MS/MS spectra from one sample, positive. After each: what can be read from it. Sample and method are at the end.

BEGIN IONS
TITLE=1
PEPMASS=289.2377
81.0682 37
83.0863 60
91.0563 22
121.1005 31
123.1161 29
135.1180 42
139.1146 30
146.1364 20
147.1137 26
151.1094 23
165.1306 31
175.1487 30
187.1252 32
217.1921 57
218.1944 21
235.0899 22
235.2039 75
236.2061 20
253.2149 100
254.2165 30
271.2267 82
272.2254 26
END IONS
Best ion formula, uncertain: C16H33O4+. Much of the strong signal is not assigned to this ion. It comes off at 4.7 min.

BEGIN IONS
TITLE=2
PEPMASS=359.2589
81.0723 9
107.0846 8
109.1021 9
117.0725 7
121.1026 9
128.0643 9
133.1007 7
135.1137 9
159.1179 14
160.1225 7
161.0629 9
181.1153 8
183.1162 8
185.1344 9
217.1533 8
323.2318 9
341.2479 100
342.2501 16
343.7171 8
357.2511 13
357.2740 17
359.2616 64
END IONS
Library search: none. Formula candidates: C23H35O3+ 0.58. If C23H35O3+: main product ions: 341.2479 C23H33O2+, 183.1162 C14H15+, 133.1007 C10H13+, 109.1021 C8H13+, 107.0846 C8H11+. Neutral losses: H2O to 341.2479. It comes off at 4.6 min.

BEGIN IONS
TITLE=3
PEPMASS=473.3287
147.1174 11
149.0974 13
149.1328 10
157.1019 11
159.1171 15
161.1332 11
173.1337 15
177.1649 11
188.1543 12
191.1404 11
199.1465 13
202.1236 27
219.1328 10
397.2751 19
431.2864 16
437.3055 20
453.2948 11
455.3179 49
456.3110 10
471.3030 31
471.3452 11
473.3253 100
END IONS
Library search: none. No confident formula. Neutral losses: H2O to 455.3179. By mass alone: 159.1171 C12H15+, 157.1019 C12H13+, 149.1328 C11H17+, 147.1174 C11H15+. It comes off at 5.0 min.

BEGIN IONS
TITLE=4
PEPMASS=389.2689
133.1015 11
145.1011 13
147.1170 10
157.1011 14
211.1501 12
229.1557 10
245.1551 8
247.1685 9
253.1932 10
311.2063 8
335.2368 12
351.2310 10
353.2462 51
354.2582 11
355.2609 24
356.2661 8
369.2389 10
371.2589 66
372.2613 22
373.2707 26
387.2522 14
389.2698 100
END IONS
Ion formula C24H37O4+; adduct and structure open. It comes off at 4.6 min.

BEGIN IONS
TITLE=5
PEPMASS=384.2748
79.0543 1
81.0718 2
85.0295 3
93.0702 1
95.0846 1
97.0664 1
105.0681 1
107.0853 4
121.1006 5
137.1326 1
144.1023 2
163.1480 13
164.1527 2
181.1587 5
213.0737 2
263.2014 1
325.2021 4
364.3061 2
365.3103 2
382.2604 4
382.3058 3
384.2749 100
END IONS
Best ion formula, uncertain: C21H38NO5+. Confidence 0.88. It comes off at 5.1 min.
Peak formulas, by exact mass: 79.0543 = C6H7+; 93.0702 = C7H9+; 95.0846 = C7H11+; 107.0853 = C8H11+; 121.1006 = C9H13+; 137.1326 = C10H17+; 144.1023 = C7H14NO2+; 163.1480 = C12H19+; 181.1587 = C12H21O+; 263.2014 = C17H27O2+; 325.2021 = C18H29O5+ loss of C3H9N; 384.2749 = precursor

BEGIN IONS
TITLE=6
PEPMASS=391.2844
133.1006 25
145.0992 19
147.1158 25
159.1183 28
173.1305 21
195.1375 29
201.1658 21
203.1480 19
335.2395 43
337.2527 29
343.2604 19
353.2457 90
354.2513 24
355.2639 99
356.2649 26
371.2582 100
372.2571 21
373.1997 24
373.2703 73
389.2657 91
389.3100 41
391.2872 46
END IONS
Ion formula C24H39O4+; adduct and structure open. A better scan would help confirm this. It comes off at 5.1 min.

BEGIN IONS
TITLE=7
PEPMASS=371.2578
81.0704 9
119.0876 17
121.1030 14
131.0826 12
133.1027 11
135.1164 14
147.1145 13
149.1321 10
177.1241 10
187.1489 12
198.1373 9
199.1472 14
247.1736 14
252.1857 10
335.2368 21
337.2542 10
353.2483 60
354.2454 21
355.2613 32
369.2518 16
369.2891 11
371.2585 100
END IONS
Ion formula C24H35O3+; adduct and structure open. It comes off at 5.1 min.

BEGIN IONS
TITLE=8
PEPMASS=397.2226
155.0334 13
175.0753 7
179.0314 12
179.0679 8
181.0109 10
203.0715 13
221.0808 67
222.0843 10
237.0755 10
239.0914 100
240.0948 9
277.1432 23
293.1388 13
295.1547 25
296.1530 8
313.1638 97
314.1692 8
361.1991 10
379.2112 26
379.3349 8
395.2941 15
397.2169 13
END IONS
Likely formula C21H32O7 ([M+H]+, ion C21H33O7+). Confidence 0.85. It comes off at 5.0 min.
Peak formulas, by exact mass: 155.0334 = C7H7O4+; 175.0753 = C11H11O2+; 221.0808 = C12H13O4+; 237.0755 = C12H13O5+; 239.0914 = C12H15O5+; 277.1432 = C16H21O4+; 293.1388 = C16H21O5+; 295.1547 = C16H23O5+; 313.1638 = C16H25O6+ loss of C5H8O; 379.2112 = C21H31O6+ loss of H2O

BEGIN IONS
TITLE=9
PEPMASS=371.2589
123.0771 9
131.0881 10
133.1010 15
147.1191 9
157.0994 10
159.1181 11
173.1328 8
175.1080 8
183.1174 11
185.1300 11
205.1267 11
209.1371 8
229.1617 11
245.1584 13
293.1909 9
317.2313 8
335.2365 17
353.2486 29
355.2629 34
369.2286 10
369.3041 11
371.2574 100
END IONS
Ion formula C24H35O3+; adduct and structure open. It comes off at 4.9 min.

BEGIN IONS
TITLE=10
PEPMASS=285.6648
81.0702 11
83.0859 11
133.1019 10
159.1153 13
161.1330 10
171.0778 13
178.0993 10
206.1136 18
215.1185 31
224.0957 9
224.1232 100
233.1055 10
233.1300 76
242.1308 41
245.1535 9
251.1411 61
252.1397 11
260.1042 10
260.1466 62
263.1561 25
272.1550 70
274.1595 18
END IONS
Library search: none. No confident formula. By mass alone: 83.0859 C6H11+, 81.0702 C6H9+. It comes off at 4.7 min.

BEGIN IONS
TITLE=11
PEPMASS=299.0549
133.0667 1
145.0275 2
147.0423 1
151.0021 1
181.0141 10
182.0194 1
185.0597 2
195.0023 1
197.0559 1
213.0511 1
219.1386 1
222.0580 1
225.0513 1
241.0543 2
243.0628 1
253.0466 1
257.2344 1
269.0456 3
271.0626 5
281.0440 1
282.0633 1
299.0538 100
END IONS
Likely formula C16H10O6 ([M+H]+, ion C16H11O6+). Confidence 0.81. It comes off at 5.1 min.
Peak formulas, by exact mass: 145.0275 = C9H5O2+; 181.0141 = C8H5O5+; 185.0597 = C12H9O2+; 269.0456 = C15H9O5+ loss of CH2O; 281.0440 = C16H9O5+ loss of H2O; 299.0538 = precursor
Candidates for C16H10O6 [M+H]+, with the chance of each: Irilone, O=c1c(-c2ccc(O)cc2)coc2cc3c(c(O)c12)OCO3 0.25; Irisone B, O=c1c(-c2ccccc2O)coc2cc3c(c(O)c12)OCO3 0.19; O=C1C(=Cc2cccc3c2OCO3)Oc2c1ccc(O)c2O 0.09; none of these 0.47

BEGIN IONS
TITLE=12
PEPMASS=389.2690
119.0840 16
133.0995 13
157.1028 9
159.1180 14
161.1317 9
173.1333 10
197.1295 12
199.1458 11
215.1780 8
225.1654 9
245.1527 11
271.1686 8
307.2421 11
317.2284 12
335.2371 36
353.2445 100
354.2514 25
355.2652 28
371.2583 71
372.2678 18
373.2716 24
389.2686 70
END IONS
Ion formula C24H37O4+; adduct and structure open. A better scan would help confirm this. It comes off at 4.8 min.

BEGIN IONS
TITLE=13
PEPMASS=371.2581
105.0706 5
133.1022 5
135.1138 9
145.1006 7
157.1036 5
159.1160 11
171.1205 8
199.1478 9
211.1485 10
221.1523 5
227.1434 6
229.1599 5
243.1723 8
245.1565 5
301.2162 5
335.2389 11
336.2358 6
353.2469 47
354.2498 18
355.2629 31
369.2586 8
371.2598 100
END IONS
Ion formula C24H35O3+; adduct and structure open. It comes off at 4.8 min.

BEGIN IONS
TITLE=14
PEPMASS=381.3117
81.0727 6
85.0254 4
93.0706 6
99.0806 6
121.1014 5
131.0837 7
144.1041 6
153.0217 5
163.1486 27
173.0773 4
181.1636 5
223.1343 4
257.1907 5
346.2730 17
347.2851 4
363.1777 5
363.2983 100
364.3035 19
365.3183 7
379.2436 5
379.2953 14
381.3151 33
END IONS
Best ion formula, uncertain: C22H41N2O3+. A better scan would help confirm this. It comes off at 5.1 min.

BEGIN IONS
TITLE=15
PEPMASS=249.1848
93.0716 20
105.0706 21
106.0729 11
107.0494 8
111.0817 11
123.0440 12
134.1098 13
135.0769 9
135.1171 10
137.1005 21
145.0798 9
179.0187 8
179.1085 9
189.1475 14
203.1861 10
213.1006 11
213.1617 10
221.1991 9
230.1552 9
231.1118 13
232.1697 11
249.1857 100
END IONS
Ion formula C16H25O2+; adduct and structure open. It comes off at 4.6 min.

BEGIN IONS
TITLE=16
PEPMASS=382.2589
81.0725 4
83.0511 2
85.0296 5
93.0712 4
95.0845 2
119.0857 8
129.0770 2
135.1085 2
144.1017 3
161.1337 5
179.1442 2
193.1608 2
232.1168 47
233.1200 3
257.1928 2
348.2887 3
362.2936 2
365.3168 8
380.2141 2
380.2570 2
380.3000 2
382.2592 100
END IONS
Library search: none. No confident formula. By mass alone: 144.1017 C7H14NO2+, 119.0857 C9H11+. It comes off at 4.9 min.

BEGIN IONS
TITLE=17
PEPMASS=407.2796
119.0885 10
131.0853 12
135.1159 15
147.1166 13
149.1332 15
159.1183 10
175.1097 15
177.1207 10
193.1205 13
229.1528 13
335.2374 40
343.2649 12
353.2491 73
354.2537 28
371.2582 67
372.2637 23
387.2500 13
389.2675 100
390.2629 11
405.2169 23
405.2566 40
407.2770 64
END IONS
Ion formula C24H39O5+; adduct and structure open. It comes off at 5.1 min.

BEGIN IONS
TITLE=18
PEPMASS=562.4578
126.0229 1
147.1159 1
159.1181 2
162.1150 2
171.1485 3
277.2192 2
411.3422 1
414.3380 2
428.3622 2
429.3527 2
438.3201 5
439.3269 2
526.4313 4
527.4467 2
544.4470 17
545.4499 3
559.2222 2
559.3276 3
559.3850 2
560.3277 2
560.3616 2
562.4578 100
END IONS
Best ion formula, uncertain: C33H60N3O4+. Confidence 0.61. It comes off at 4.8 min.
Peak formulas, by exact mass: 147.1159 = C11H15+; 162.1150 = C10H14N2+•; 171.1485 = C9H19N2O+; 414.3380 = C27H44NO2+; 428.3622 = C27H46N3O+; 429.3527 = C32H45+; 527.4467 = C33H57N3O2+•; 544.4470 = C33H58N3O3+ loss of H2O; 562.4578 = precursor

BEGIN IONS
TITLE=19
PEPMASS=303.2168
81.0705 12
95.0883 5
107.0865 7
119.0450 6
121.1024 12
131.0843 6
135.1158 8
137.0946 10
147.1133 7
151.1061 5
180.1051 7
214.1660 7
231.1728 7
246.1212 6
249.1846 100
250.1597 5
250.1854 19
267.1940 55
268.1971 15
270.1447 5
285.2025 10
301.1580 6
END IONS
Likely formula C16H30O5 ([M+H]+, ion C16H31O5+). Confidence 0.81. It comes off at 4.6 min.
Peak formulas, by exact mass: 81.0705 = C6H9+; 107.0865 = C8H11+; 249.1846 = C16H25O2+ loss of 3 H2O

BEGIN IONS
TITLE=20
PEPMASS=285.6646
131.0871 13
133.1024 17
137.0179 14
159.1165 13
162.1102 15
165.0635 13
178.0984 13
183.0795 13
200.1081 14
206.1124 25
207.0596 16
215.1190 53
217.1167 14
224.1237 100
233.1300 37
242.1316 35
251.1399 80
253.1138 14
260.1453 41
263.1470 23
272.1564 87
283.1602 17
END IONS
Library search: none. No confident formula. It comes off at 4.7 min.

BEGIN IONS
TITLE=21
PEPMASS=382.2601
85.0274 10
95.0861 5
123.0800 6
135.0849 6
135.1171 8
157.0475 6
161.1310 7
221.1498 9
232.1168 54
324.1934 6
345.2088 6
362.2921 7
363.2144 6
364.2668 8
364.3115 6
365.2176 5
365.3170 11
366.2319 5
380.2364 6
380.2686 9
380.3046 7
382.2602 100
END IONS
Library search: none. No confident formula. By mass alone: 135.1171 C10H15+, 95.0861 C7H11+. It comes off at 4.9 min.

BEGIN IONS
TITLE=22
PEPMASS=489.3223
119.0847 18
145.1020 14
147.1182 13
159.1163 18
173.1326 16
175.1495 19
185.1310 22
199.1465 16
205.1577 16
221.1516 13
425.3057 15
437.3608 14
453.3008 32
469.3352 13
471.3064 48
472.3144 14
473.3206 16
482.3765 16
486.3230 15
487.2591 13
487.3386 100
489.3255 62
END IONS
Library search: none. No confident formula. Neutral losses: 2 H2O to 453.3008, CH2O2 + H2O to 425.3057. By mass alone: 173.1326 C13H17+, 159.1163 C12H15+. It comes off at 5.0 min.

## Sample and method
Sample origin: Mus musculus
Mass spectrometer: Bruker impact HD (Q-TOF)
Material: cecum
Time: embryonic day 17.5
Study: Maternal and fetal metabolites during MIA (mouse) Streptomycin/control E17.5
